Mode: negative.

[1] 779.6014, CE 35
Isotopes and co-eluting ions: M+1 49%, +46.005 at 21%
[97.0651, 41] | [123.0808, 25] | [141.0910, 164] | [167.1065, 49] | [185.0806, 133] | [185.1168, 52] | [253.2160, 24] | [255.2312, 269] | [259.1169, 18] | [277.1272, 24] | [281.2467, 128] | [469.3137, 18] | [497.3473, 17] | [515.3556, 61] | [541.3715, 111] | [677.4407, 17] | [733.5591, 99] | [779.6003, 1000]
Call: Best ion formula, uncertain: C46H83O9-. It comes off at 7.1 min.
Fragment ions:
  779.6003 C46H83O9- precursor
  733.5591 C44H77O8- (C2H6O lost)
  541.3715 C30H53O8-
  515.3556 C28H51O8-
  497.3473 C28H49O7-
  469.3137 C26H45O7-
  281.2467 C18H33O2-
  277.1272 C12H21O7-
  259.1169 C12H19O6-
  255.2312 C16H31O2-
  253.2160 C16H29O2-
  185.1168 C10H17O3-
  185.0806 C9H13O4-
  167.1065 C10H15O2-
  141.0910 C8H13O2-
  123.0808 C8H11O-
  97.0651 C6H9O-

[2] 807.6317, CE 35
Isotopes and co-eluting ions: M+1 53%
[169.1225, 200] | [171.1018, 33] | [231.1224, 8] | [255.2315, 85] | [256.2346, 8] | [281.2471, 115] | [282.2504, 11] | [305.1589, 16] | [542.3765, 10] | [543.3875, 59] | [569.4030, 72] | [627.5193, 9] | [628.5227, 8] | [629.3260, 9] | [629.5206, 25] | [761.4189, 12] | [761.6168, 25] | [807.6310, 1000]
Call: Best ion formula, uncertain: C48H87O9-. It comes off at 7.1 min.
Fragment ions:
  807.6310 C48H87O9- precursor
  627.5193 C37H71O7- (C11H16O2 lost)
  569.4030 C32H57O8-
  543.3875 C30H55O8-
  305.1589 C14H25O7-
  281.2471 C18H33O2-
  255.2315 C16H31O2-
  231.1224 C11H19O5-
  171.1018 C9H15O3-
  169.1225 C10H17O2-

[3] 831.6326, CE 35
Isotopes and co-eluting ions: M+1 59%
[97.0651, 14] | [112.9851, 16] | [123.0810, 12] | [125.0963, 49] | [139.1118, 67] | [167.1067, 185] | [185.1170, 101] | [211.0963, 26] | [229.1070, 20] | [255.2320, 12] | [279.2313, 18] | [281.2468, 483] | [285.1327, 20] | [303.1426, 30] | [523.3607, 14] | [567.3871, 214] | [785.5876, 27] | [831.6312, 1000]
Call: Best ion formula, uncertain: C50H87O9-. It comes off at 6.9 min.
Fragment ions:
  831.6312 C50H87O9- precursor
  785.5876 C48H81O8- (C2H6O lost)
  567.3871 C32H55O8-
  303.1426 C14H23O7-
  285.1327 C14H21O6-
  281.2468 C18H33O2-
  229.1070 C11H17O5-
  211.0963 C11H15O4-
  185.1170 C10H17O3-
  167.1067 C10H15O2-
  139.1118 C9H15O-
  125.0963 C8H13O-

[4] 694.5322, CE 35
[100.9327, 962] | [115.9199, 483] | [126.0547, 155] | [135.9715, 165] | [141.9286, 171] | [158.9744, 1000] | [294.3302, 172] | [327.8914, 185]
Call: Likely inorganic or metal-containing ion. It comes off at 7.0 min.

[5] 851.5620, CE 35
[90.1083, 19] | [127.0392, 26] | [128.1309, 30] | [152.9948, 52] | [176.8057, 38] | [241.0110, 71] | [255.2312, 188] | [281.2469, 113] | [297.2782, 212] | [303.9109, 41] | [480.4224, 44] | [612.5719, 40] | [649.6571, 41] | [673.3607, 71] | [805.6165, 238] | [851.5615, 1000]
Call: Best ion formula, uncertain: C44H84O13P-. A better scan would help confirm this. The spectrum may be mixed. It comes off at 7.0 min.
Fragment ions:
  851.5615 C44H84O13P- precursor
  297.2782 C19H37O2-
  281.2469 C18H33O2-
  255.2312 C16H31O2-
  152.9948 C3H6O5P-
  127.0392 C6H7O3-

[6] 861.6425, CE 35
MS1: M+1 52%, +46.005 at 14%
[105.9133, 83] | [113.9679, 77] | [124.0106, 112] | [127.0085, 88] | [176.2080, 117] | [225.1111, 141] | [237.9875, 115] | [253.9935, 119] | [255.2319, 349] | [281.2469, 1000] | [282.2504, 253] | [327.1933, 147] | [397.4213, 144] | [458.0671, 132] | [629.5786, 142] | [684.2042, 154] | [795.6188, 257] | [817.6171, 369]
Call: Best ion formula, uncertain: C51H89O10-. Another ion of the same compound would help confirm this. It comes off at 7.0 min.
Fragment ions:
  817.6171 C49H85O9- (C2H4O lost)
  795.6188 C50H83O7- (CH6O3 lost)
  327.1933 C21H27O3-
  281.2469 C18H33O2-
  255.2319 C16H31O2-
  225.1111 C12H17O4-

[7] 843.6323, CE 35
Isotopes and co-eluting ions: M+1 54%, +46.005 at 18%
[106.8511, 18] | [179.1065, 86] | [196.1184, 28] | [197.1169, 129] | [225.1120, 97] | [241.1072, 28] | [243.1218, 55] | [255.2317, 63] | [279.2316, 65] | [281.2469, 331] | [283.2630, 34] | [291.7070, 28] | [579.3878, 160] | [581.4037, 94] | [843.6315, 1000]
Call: Best ion formula, uncertain: C51H87O9-. It comes off at 7.0 min.
Fragment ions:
  843.6315 C51H87O9- precursor
  581.4037 C33H57O8-
  579.3878 C33H55O8-
  283.2630 C18H35O2-
  281.2469 C18H33O2-
  279.2316 C18H31O2-
  255.2317 C16H31O2-
  243.1218 C12H19O5-
  241.1072 C12H17O5-
  225.1120 C12H17O4-
  197.1169 C11H17O3-
  179.1065 C11H15O2-

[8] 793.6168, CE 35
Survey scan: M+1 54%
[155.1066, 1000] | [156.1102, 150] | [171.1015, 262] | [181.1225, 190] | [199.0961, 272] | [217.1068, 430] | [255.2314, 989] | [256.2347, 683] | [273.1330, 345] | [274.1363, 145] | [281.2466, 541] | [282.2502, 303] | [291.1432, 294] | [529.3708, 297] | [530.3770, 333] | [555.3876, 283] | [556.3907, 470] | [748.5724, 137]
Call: Best ion formula, uncertain: C47H85O9-. It comes off at 7.1 min.
Fragment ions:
  555.3876 C31H55O8-
  529.3708 C29H53O8-
  291.1432 C13H23O7-
  281.2466 C18H33O2-
  273.1330 C13H21O6-
  255.2314 C16H31O2-
  217.1068 C10H17O5-
  199.0961 C10H15O4-
  181.1225 C11H17O2-
  171.1015 C9H15O3-
  155.1066 C9H15O2-

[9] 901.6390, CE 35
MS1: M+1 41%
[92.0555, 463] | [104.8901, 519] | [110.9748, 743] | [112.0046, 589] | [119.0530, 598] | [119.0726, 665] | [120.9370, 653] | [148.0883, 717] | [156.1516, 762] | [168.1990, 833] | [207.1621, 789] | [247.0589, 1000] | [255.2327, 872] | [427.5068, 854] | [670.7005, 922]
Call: Best ion formula, uncertain: C51H90NaO11-. Another ion of the same compound would help confirm this. It comes off at 7.0 min.

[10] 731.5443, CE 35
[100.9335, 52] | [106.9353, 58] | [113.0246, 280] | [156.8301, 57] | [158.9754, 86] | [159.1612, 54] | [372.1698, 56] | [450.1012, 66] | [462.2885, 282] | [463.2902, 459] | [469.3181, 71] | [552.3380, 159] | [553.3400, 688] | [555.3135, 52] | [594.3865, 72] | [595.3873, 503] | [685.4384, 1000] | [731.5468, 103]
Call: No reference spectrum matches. No confident formula. The spectrum may be mixed. It comes off at 6.9 min.

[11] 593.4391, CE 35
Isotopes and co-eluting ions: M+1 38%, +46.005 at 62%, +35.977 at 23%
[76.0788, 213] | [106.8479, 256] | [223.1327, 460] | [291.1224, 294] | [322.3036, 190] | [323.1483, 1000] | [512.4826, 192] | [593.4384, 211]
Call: Best ion formula, uncertain: C35H61O7-. A better scan would help confirm this. It comes off at 6.9 min.
Fragment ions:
  593.4384 C35H61O7- precursor
  323.1483 C17H23O6-
  291.1224 C16H19O5-
  223.1327 C13H19O3-

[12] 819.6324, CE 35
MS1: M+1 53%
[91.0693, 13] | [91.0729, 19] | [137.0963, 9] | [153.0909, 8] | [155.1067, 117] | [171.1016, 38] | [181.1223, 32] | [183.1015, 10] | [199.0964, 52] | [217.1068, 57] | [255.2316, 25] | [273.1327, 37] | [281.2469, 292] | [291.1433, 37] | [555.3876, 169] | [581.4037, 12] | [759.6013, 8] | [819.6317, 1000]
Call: Best ion formula, uncertain: C49H87O9-. It comes off at 7.1 min.
Fragment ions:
  819.6317 C49H87O9- precursor
  581.4037 C33H57O8-
  555.3876 C31H55O8-
  291.1433 C13H23O7-
  281.2469 C18H33O2-
  273.1327 C13H21O6-
  255.2316 C16H31O2-
  217.1068 C10H17O5-
  199.0964 C10H15O4-
  181.1223 C11H17O2-
  171.1016 C9H15O3-
  155.1067 C9H15O2-

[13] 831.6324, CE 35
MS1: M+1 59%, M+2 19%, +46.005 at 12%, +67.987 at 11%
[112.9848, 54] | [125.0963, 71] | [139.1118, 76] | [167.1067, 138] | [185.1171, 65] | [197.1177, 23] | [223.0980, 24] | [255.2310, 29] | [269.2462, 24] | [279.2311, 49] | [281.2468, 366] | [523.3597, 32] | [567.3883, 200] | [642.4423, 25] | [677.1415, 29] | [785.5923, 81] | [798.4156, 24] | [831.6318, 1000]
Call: Best ion formula, uncertain: C50H87O9-. It comes off at 7.0 min.
Fragment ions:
  831.6318 C50H87O9- precursor
  785.5923 C48H81O8- (C2H6O lost)
  567.3883 C32H55O8-
  523.3597 C30H51O7-
  281.2468 C18H33O2-
  279.2311 C18H31O2-
  269.2462 C17H33O2-
  255.2310 C16H31O2-
  223.0980 C12H15O4-
  197.1177 C11H17O3-
  185.1171 C10H17O3-
  167.1067 C10H15O2-
  139.1118 C9H15O-
  125.0963 C8H13O-

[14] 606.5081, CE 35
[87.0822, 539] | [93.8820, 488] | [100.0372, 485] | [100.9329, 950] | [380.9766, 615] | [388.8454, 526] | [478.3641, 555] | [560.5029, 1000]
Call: Best ion formula, uncertain: C37H68NO5-. The spectrum may be mixed. It comes off at 7.0 min.

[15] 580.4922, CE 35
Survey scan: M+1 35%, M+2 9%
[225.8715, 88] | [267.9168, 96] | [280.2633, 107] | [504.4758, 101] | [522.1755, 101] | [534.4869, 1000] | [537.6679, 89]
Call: Best ion formula, uncertain: C35H66NO5-. It comes off at 7.1 min.
Fragment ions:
  534.4869 C34H64NO3- (CH2O2 lost)
  504.4758 C33H62NO2- (C2H4O3 lost)
  280.2633 C18H34NO-

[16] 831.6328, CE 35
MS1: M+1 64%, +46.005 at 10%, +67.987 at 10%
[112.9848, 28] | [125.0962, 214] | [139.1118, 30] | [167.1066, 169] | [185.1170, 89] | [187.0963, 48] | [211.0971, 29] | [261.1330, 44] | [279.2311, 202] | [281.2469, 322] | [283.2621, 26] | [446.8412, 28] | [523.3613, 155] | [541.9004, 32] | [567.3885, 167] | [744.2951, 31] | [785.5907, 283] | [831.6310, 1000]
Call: Best ion formula, uncertain: C50H87O9-. It comes off at 7.0 min.
Fragment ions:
  831.6310 C50H87O9- precursor
  785.5907 C48H81O8- (C2H6O lost)
  567.3885 C32H55O8-
  523.3613 C30H51O7-
  283.2621 C18H35O2-
  281.2469 C18H33O2-
  279.2311 C18H31O2-
  261.1330 C12H21O6-
  211.0971 C11H15O4-
  187.0963 C9H15O4-
  185.1170 C10H17O3-
  167.1066 C10H15O2-
  139.1118 C9H15O-
  125.0962 C8H13O-

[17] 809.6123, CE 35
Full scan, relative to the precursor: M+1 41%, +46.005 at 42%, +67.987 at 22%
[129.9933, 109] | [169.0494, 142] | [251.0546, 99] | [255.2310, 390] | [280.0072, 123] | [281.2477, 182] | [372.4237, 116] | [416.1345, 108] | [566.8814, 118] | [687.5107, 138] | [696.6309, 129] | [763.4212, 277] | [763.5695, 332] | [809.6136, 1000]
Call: Best ion formula, uncertain: C47H85O10-. A better scan would help confirm this. It comes off at 6.9 min.
Fragment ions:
  809.6136 C47H85O10- precursor
  763.5695 C45H79O9- (C2H6O lost)
  281.2477 C18H33O2-
  255.2310 C16H31O2-
  251.0546 C12H11O6-
  169.0494 C8H9O4-

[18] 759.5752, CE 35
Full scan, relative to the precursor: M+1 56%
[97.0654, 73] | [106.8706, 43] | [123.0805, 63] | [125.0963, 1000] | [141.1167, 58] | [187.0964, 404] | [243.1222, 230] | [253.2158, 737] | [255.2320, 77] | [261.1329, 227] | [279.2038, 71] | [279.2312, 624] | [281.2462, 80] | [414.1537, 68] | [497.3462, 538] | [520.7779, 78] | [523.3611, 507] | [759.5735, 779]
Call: Best ion formula, uncertain: C46H79O8-. It comes off at 7.0 min.
Fragment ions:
  759.5735 C46H79O8- precursor
  523.3611 C30H51O7-
  497.3462 C28H49O7-
  281.2462 C18H33O2-
  279.2312 C18H31O2-
  261.1329 C12H21O6-
  255.2320 C16H31O2-
  253.2158 C16H29O2-
  243.1222 C12H19O5-
  187.0964 C9H15O4-
  125.0963 C8H13O-
  123.0805 C8H11O-
  97.0654 C6H9O-

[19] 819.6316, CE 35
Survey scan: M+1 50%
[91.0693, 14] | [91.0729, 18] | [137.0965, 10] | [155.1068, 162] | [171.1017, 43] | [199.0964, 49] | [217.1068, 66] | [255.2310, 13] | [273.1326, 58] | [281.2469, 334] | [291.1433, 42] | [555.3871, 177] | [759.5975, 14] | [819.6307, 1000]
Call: Best ion formula, uncertain: C49H87O9-. It comes off at 7.0 min.
Fragment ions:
  819.6307 C49H87O9- precursor
  555.3871 C31H55O8-
  291.1433 C13H23O7-
  281.2469 C18H33O2-
  273.1326 C13H21O6-
  217.1068 C10H17O5-
  199.0964 C10H15O4-
  171.1017 C9H15O3-
  155.1068 C9H15O2-

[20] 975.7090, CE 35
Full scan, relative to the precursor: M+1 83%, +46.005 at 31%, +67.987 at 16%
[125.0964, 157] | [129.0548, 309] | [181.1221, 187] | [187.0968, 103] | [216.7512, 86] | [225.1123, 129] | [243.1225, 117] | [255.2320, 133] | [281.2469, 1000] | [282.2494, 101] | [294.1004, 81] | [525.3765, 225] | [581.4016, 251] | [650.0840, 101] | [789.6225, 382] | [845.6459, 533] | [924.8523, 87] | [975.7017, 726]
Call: Best ion formula, uncertain: C57H99O12-. It comes off at 7.1 min.
Fragment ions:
  975.7017 C57H99O12- precursor
  845.6459 C51H89O9- (C6H10O3 lost)
  789.6225 C48H85O8- (C9H14O4 lost)
  581.4016 C33H57O8-
  281.2469 C18H33O2-
  255.2320 C16H31O2-
  243.1225 C12H19O5-
  225.1123 C12H17O4-
  187.0968 C9H15O4-
  181.1221 C11H17O2-
  129.0548 C6H9O3-
  125.0964 C8H13O-

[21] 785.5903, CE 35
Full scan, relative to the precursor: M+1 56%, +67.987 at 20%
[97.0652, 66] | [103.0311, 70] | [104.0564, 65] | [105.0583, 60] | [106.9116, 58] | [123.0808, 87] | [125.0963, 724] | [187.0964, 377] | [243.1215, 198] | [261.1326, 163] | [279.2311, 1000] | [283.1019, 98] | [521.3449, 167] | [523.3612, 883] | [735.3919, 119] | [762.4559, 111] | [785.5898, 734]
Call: Best ion formula, uncertain: C48H81O8-. It comes off at 7.0 min.
Fragment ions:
  785.5898 C48H81O8- precursor
  523.3612 C30H51O7-
  521.3449 C30H49O7-
  279.2311 C18H31O2-
  261.1326 C12H21O6-
  243.1215 C12H19O5-
  187.0964 C9H15O4-
  125.0963 C8H13O-
  123.0808 C8H11O-
  97.0652 C6H9O-

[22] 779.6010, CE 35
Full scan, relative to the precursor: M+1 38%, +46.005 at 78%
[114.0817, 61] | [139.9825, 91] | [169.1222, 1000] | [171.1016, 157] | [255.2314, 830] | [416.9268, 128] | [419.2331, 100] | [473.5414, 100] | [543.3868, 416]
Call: Best ion formula, uncertain: C46H83O9-. It comes off at 7.0 min.
Fragment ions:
  543.3868 C30H55O8-
  255.2314 C16H31O2-
  171.1016 C9H15O3-
  169.1222 C10H17O2-

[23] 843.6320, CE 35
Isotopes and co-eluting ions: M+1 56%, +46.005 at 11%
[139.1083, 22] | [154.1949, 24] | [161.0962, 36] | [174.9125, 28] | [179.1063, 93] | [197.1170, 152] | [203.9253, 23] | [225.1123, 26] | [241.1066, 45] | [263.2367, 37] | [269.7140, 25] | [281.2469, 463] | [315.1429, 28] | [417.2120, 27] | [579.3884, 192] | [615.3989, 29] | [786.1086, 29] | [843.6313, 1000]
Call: Best ion formula, uncertain: C51H87O9-. It comes off at 6.9 min.
Fragment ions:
  843.6313 C51H87O9- precursor
  579.3884 C33H55O8-
  417.2120 C20H33O9-
  315.1429 C15H23O7-
  281.2469 C18H33O2-
  263.2367 C18H31O-
  241.1066 C12H17O5-
  225.1123 C12H17O4-
  197.1170 C11H17O3-
  179.1063 C11H15O2-
  161.0962 C11H13O-

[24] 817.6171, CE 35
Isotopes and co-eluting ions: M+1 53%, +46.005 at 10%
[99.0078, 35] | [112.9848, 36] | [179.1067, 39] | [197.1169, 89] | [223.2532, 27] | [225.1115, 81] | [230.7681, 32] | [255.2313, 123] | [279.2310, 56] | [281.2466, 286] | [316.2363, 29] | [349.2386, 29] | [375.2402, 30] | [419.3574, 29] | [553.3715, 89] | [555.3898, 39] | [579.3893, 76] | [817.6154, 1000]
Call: Best ion formula, uncertain: C49H85O9-. It comes off at 6.9 min.
Fragment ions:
  817.6154 C49H85O9- precursor
  579.3893 C33H55O8-
  555.3898 C31H55O8-
  553.3715 C31H53O8-
  375.2402 C19H35O7-
  349.2386 C21H33O4-
  281.2466 C18H33O2-
  279.2310 C18H31O2-
  255.2313 C16H31O2-
  225.1115 C12H17O4-
  197.1169 C11H17O3-
  179.1067 C11H15O2-
  99.0078 C4H3O3-

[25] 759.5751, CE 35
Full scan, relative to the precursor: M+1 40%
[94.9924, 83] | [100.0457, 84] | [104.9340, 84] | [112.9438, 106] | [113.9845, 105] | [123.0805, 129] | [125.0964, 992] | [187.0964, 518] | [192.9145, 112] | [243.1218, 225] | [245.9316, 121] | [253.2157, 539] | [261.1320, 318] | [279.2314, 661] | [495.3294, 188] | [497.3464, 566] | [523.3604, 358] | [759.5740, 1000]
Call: Best ion formula, uncertain: C46H79O8-. It comes off at 7.0 min.
Fragment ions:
  759.5740 C46H79O8- precursor
  523.3604 C30H51O7-
  497.3464 C28H49O7-
  495.3294 C28H47O7-
  279.2314 C18H31O2-
  261.1320 C12H21O6-
  253.2157 C16H29O2-
  243.1218 C12H19O5-
  187.0964 C9H15O4-
  125.0964 C8H13O-
  123.0805 C8H11O-

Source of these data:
Organism or sample type: Homo sapiens
Instrument: Obitrap ID-X Tribrid
Time: 2-10 days (fresh, pre-placement)
Method: HILIC, negative ESI, metabolomics
Decomposition stage: Fresh
Clinical group: deceased body donor
Material: tibial bone
Title: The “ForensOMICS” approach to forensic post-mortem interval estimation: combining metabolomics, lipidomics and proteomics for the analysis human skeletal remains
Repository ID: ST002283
